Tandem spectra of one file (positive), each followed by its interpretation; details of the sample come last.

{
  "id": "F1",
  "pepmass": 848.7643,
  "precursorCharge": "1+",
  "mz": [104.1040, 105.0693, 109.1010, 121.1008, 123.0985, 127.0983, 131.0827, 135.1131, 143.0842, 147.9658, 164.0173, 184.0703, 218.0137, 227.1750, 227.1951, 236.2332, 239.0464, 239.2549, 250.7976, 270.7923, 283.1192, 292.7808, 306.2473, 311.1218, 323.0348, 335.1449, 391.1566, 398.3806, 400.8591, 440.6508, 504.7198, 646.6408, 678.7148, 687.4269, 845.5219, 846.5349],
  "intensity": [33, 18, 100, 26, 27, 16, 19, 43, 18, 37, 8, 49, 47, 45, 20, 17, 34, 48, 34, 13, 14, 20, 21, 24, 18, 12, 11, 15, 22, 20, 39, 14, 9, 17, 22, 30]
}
Small ions: 143.0842 C11H11+, 121.1008 C9H13+, 109.1010 C8H13+, 105.0693 C8H9+. No confident formula. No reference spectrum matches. Observed at 879 s. Collision energy 65.

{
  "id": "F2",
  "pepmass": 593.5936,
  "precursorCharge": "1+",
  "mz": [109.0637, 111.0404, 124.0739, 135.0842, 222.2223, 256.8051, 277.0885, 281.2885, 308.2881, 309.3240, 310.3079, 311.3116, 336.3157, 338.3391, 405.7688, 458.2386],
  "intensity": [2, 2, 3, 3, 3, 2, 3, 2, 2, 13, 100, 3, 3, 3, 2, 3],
  "annotation": ["", "", "", "", "", "", "", "", "", "C20H41N2+", "C20H40NO+", "", "", "", "", ""]
}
[M+H]+ of C38H76N2O2; a weak lead is CCCCCCCCCCCCCCCCCC(=O)NCCNC(=O)CCCCCCCCCCCCCCCCC or something close to it. A better scan would help confirm this. Observed at 913 s. Collision energy 45.
Ranked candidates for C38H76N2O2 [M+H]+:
CCCCCCCCCCCCCCCCCC(=O)NCCNC(=O)CCCCCCCCCCCCCCCCC 0.67
other 0.33

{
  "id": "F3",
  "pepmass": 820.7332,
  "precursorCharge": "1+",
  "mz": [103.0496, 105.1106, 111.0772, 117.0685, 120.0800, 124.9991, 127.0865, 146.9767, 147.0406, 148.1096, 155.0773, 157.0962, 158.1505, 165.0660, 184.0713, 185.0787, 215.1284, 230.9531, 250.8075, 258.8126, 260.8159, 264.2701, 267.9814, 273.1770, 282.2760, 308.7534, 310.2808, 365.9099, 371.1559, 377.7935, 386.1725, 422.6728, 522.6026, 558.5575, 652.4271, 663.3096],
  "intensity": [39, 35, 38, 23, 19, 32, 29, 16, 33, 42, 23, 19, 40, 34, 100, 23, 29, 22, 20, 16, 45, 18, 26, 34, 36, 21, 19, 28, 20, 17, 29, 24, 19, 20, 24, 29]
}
Small ions: 157.0962 C7H13N2O2+, 127.0865 C6H11N2O+, 120.0800 C8H10N+, 117.0685 C9H9+, 103.0496 C3H7N2O2+. No confident formula. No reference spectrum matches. Observed at 914 s. Collision energy 63.

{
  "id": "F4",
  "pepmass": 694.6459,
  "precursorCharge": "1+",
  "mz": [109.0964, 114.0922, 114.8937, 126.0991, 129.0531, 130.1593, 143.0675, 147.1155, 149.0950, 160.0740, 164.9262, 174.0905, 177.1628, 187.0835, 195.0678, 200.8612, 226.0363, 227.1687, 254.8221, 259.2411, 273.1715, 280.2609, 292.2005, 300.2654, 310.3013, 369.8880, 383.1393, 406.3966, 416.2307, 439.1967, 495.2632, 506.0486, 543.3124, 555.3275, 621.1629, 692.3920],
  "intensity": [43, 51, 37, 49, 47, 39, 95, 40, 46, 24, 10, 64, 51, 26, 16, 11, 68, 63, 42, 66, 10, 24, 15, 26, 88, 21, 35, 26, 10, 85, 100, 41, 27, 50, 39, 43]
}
Small ions: 149.0950 C10H13O+, 147.1155 C11H15+. No confident formula. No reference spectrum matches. Observed at 921 s. Collision energy 53.

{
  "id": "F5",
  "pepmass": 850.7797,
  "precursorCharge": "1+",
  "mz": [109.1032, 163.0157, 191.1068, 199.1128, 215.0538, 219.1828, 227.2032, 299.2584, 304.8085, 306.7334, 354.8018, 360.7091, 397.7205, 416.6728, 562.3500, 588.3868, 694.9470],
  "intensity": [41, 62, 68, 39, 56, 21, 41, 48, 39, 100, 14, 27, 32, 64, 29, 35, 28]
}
Ion formula probably C53H104NO6+. A better scan would help confirm this. Much of the strong signal is not assigned to this ion. Observed at 944 s. Collision energy 65.6.

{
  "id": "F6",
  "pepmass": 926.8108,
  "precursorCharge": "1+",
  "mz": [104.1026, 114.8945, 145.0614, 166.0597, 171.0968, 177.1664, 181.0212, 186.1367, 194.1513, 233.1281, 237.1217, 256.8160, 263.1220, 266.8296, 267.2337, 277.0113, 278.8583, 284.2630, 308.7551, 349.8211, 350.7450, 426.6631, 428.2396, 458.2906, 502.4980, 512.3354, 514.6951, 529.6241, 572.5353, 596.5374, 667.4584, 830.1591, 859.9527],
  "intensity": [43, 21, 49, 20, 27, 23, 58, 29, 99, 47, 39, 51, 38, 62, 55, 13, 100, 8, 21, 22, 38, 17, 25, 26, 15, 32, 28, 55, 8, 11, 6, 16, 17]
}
Ion formula probably C59H108NO6+. Much of the strong signal is not assigned to this ion. Observed at 992 s. Collision energy 72.

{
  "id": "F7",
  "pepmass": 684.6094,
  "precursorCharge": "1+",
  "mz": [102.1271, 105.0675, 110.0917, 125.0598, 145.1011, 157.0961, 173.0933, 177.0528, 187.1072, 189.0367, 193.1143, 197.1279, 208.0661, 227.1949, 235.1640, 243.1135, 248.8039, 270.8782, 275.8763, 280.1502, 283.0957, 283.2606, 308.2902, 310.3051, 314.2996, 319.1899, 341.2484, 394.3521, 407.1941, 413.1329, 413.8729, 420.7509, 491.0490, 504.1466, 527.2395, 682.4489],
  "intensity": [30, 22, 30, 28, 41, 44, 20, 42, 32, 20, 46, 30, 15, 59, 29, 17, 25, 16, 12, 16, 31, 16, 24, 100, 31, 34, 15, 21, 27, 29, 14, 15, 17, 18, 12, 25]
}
Small ions: 157.0961 C7H13N2O2+, 102.1271 C6H16N+. No confident formula. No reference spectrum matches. Observed at 995 s. Collision energy 52.3.

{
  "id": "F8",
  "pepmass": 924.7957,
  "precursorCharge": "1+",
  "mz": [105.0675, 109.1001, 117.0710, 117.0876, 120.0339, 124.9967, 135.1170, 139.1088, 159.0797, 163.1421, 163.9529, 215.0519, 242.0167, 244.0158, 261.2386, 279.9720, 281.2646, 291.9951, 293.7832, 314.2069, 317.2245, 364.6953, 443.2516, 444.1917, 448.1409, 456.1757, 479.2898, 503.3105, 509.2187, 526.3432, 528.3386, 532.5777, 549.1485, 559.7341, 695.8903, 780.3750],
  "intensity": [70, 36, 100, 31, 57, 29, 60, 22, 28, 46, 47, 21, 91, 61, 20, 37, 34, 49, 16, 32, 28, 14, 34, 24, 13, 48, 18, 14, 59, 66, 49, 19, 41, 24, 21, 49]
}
Ion formula C59H106NO6+; adduct and structure open. A better scan would help confirm this. Much of the strong signal is not assigned to this ion. Observed at 996 s. Collision energy 72.

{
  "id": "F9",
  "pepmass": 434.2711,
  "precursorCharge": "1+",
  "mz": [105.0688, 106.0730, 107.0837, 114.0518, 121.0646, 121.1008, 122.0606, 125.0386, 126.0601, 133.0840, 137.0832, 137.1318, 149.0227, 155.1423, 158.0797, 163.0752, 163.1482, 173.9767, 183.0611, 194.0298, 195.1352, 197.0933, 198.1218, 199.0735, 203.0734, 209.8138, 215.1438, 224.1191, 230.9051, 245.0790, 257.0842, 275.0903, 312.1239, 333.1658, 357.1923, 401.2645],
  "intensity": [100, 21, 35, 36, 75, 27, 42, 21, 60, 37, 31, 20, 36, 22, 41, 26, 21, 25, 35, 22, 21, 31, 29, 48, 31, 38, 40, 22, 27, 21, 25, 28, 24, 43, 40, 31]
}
Small ions: 155.1423 C10H19O+, 137.1318 C10H17+, 121.1008 C9H13+, 121.0646 C8H9O+, 105.0688 C8H9+. No confident formula. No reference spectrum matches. Observed at 998 s. Collision energy 32.

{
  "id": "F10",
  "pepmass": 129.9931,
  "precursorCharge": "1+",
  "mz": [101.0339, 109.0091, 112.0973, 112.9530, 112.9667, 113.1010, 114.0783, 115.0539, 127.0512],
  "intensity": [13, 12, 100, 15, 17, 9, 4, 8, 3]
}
Neutral losses: NH3 to 112.9667. No confident formula. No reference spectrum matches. Observed at 1024 s. Collision energy 8.

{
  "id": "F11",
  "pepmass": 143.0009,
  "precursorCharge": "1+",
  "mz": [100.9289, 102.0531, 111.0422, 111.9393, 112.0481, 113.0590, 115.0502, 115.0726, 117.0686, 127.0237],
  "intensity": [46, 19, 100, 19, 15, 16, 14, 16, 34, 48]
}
No confident formula. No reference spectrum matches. Observed at 1039 s. Collision energy 9.

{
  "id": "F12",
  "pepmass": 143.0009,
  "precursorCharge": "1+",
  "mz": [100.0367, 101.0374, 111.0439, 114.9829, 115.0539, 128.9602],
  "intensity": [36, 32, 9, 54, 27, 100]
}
No confident formula. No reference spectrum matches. Observed at 1267 s. Collision energy 9.

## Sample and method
Organism: Homo sapiens
Mass spectrometer: Agilent 6550 QTOF
This injection: clinical group: unexplained infertility; method: RPLC positive mode; material: follicular fluid; sample source: Follicular fluid; fertility status: UI
Project: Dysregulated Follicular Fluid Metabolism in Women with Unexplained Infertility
